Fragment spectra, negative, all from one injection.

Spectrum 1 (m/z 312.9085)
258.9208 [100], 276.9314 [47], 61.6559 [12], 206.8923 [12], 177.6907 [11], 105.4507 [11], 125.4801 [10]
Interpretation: Reads as inorganic or metal-containing ion. This scan alone may not settle the call. Estimated probability 0.78. Elutes at 467 s. Collision energy 77.

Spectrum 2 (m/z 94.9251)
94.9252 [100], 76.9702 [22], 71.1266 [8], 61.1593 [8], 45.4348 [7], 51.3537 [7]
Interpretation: Reads as inorganic or metal-containing ion. This scan alone may not settle the call. Estimated probability 0.78. Elutes at 467 s. Collision energy 77.

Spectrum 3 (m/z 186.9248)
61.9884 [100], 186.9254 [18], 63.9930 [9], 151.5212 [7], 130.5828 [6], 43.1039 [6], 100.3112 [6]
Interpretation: Reads as inorganic or metal-containing ion. This scan alone may not settle the call. Estimated probability 0.73. Elutes at 466 s. Collision energy 77.

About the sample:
Organism: Escherichia coli
MS platform: Thermo Orbitrap Exploris 240
This injection: material: bacterial cell pellet; strain: clinical isolate; dose: 4x MIC; time: 4 h
Dataset: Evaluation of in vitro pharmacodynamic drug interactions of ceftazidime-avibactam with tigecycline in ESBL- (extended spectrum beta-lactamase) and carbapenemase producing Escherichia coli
